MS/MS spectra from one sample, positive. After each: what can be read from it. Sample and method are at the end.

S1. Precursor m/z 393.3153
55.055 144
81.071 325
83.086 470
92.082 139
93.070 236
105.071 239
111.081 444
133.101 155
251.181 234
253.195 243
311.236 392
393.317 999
Ion formula probably C28H41O+.
Peak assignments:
m/z 55.055 C4H7+
m/z 81.071 C6H9+
m/z 83.086 C6H11+
m/z 93.070 C7H9+
m/z 105.071 C8H9+
m/z 111.081 C7H11O+
m/z 133.101 C10H13+
m/z 251.181 C19H23+
m/z 253.195 C19H25+
m/z 393.317 C28H41O+ (precursor)

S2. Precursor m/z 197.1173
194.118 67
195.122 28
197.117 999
Ion formula C11H17O3+; adduct and structure open. This scan alone may not settle the call.

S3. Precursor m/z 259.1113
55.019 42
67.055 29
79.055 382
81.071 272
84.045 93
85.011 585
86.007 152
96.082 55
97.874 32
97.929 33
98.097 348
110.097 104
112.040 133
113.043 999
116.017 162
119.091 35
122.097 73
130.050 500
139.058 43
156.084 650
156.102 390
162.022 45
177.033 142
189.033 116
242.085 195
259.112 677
C11H19N2O3S+; most likely C11H18N2O3S as [M+H]+. No structure assigned.
Peak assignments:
m/z 79.055 C6H7+
m/z 81.071 C6H9+
m/z 84.045 C4H6NO+
m/z 85.011 C4H5S+
m/z 86.007 C3H4NS+
m/z 96.082 C6H10N+
m/z 98.097 C6H12N+
m/z 110.097 C7H12N+
m/z 112.040 C5H6NO2+
m/z 113.043 C6H9S+
m/z 116.017 C4H6NOS+
m/z 122.097 C8H12N+
m/z 130.050 C5H8NO3+
m/z 139.058 C8H11S+
m/z 156.084 C8H14NS+
m/z 156.102 C8H14NO2+
m/z 162.022 C5H8NO3S+ (C6H11N lost)
m/z 177.033 C5H9N2O3S+ (C6H10 lost)
m/z 189.033 C6H9N2O3S+ (C5H10 lost)
m/z 242.085 C11H16NO3S+ (NH3 lost)
m/z 259.112 C11H19N2O3S+ (precursor)

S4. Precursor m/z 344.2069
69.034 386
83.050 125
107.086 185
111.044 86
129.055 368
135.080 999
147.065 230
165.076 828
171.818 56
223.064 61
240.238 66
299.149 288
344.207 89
Ion formula probably C17H30NO6+.
Peak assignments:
m/z 69.034 C4H5O+
m/z 83.050 C5H7O+
m/z 107.086 C8H11+
m/z 111.044 C6H7O2+
m/z 129.055 C6H9O3+
m/z 135.080 C9H11O+
m/z 147.065 C6H11O4+
m/z 165.076 C6H13O5+
m/z 299.149 C15H23O6+ (C2H7N lost)
m/z 344.207 C17H30NO6+ (precursor)

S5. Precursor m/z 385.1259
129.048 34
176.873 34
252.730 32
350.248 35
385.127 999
Ion formula C16H26KO8+; adduct and structure open. This ion alone may not settle the call.

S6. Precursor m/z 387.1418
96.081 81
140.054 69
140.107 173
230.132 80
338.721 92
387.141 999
Ion formula C16H28KO8+; adduct and structure open. This ion alone may not settle the call.

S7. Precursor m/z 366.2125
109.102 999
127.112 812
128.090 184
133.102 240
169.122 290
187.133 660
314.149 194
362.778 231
Ion formula probably C16H32NO8+.
Peak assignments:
m/z 109.102 C8H13+
m/z 127.112 C8H15O+
m/z 133.102 C10H13+
m/z 169.122 C10H17O2+
m/z 187.133 C10H19O3+

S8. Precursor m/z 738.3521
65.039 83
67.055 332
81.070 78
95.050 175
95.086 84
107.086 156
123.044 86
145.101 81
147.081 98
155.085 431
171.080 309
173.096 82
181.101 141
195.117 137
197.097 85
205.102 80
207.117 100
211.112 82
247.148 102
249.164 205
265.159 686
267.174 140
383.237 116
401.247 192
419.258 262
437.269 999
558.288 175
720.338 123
Small ions: 171.080 C12H11O+, 145.101 C11H13+, 123.044 C7H7O2+, 107.086 C8H11+, 95.086 C7H11+, 95.050 C6H7O+, 81.070 C6H9+.

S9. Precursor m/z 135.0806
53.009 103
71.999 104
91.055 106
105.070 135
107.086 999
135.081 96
C9H11O+; most likely C9H10O as [M+H]+. No structure assigned. Class: Benzene and substituted derivatives.
Peak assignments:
m/z 91.055 C7H7+ (C2H4O lost)
m/z 105.070 C8H9+ (CH2O lost)
m/z 107.086 C8H11+ (CO lost)
m/z 135.081 C9H11O+ (precursor)
Ranked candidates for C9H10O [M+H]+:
3,4-Dimethylbenzaldehyde, Cc1ccc(C=O)cc1C (0.15)
2,4-Dimethylbenzaldehyde, Cc1ccc(C=O)c(C)c1 (0.07)
3,5-Dimethylbenzaldehyde, Cc1cc(C)cc(C=O)c1 (0.04)
something else (0.74)

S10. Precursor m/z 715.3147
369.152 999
Ion formula probably C32H52NaO16+.
Peak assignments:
m/z 369.152 C16H26NaO8+

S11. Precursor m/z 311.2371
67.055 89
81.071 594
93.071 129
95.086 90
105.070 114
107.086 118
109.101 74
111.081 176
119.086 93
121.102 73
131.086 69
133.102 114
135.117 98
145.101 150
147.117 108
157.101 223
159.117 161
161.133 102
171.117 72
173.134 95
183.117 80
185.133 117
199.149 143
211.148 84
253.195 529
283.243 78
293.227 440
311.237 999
Ion formula probably C22H31O+.
Peak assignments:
m/z 67.055 C5H7+
m/z 81.071 C6H9+
m/z 93.071 C7H9+
m/z 95.086 C7H11+
m/z 105.070 C8H9+
m/z 107.086 C8H11+
m/z 109.101 C8H13+
m/z 111.081 C7H11O+
m/z 119.086 C9H11+
m/z 121.102 C9H13+
m/z 131.086 C10H11+
m/z 133.102 C10H13+
m/z 135.117 C10H15+
m/z 145.101 C11H13+
m/z 147.117 C11H15+
m/z 157.101 C12H13+
m/z 159.117 C12H15+
m/z 161.133 C12H17+
m/z 171.117 C13H15+
m/z 173.134 C13H17+
m/z 183.117 C14H15+
m/z 185.133 C14H17+
m/z 199.149 C15H19+
m/z 211.148 C16H19+
m/z 253.195 C19H25+ (C3H6O lost)
m/z 283.243 C21H31+ (CO lost)
m/z 293.227 C22H29+ (H2O lost)
m/z 311.237 C22H31O+ (precursor)

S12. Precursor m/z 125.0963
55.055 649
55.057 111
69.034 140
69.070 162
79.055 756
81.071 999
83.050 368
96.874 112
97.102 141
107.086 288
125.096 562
C8H13O+; most likely C8H12O as [M+H]+. No structure assigned.
Peak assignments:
m/z 55.055 C4H7+ (C4H6O lost)
m/z 69.034 C4H5O+ (C4H8 lost)
m/z 69.070 C5H9+ (C3H4O lost)
m/z 79.055 C6H7+ (C2H6O lost)
m/z 81.071 C6H9+ (C2H4O lost)
m/z 83.050 C5H7O+ (C3H6 lost)
m/z 97.102 C7H13+ (CO lost)
m/z 107.086 C8H11+ (H2O lost)
m/z 125.096 C8H13O+ (precursor)

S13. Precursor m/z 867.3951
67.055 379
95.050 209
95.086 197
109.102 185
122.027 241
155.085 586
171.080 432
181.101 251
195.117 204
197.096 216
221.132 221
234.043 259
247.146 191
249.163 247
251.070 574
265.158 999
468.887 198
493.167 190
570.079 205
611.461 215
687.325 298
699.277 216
Small ions: 109.102 C8H13+, 95.086 C7H11+, 95.050 C6H7O+.

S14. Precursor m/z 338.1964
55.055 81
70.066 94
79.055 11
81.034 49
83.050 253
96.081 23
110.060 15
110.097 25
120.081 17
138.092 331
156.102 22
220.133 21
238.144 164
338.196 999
[M+H]+ of C18H27NO5; best candidate, uncertain: 3,6-tigloyloxy-7-hydroxytropane, CC=C(C)C(=O)OC1CC2C(O)C(OC(=O)C(C)=CC)C(C1)N2C. Class: Tropane alkaloids.
Peak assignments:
m/z 55.055 C4H7+
m/z 70.066 C4H8N+
m/z 81.034 C5H5O+
m/z 83.050 C5H7O+
m/z 96.081 C6H10N+
m/z 110.060 C6H8NO+
m/z 110.097 C7H12N+
m/z 120.081 C8H10N+
m/z 138.092 C8H12NO+
m/z 156.102 C8H14NO2+
m/z 220.133 C13H18NO2+
m/z 238.144 C13H20NO3+
m/z 338.196 C18H28NO5+ (precursor)
Ranked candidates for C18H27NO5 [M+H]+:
3,6-tigloyloxy-7-hydroxytropane, CC=C(C)C(=O)OC1CC2C(O)C(OC(=O)C(C)=CC)C(C1)N2C (0.62)
CC(C)=CC(=O)OC1CC2C(O)C(OC(=O)C=C(C)C)C(C1)N2C (in silico) (0.05)
Neosarranicine, CC=C(C)C(=O)OC1CCN2CCC(COC(=O)C(=CC)CO)C12 (0.05)
something else (0.28)

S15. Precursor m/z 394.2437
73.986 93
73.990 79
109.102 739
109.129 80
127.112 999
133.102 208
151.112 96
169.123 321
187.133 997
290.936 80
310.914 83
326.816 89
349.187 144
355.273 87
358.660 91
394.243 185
Losses from the precursor: C2H7N to 349.187. Candidate ion formulas, none certain: C18H36NO8+ (score 0.83, explains 66%). Under C18H36NO8+: assigned ions: 349.187 C16H29O8+, 187.133 C10H19O3+, 169.123 C10H17O2+, 151.112 C10H15O+, 133.102 C10H13+, 127.112 C8H15O+, 109.102 C8H13+.

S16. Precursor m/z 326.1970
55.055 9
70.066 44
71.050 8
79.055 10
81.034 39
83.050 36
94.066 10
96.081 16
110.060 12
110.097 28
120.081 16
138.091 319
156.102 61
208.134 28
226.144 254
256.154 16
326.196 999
Ion formula probably C17H28NO5+.
Peak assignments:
m/z 70.066 C4H8N+
m/z 81.034 C5H5O+
m/z 83.050 C5H7O+
m/z 96.081 C6H10N+
m/z 110.097 C7H12N+
m/z 120.081 C8H10N+
m/z 138.091 C8H12NO+
m/z 156.102 C8H14NO2+
m/z 208.134 C12H18NO2+
m/z 226.144 C12H20NO3+
m/z 256.154 C13H22NO4+ (C4H6O lost)
m/z 326.196 C17H28NO5+ (precursor)
Ranked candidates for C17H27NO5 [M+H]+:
CC=C(C)C(=O)OC1CC2C(O)C(OC(=O)C(C)C)C(C1)N2C (0.40)
something else (0.60)

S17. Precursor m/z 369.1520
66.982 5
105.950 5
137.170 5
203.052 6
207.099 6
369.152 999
Ion formula probably C16H26NaO8+.

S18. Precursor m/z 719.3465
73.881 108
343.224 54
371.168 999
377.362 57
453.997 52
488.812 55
Ion formula probably C32H56NaO16+.
Peak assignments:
m/z 371.168 C16H28NaO8+

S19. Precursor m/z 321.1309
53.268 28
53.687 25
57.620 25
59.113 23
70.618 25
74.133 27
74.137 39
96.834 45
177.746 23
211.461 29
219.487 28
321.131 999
Ion formula C15H22NaO6+; adduct and structure open. This ion alone may not settle the call.
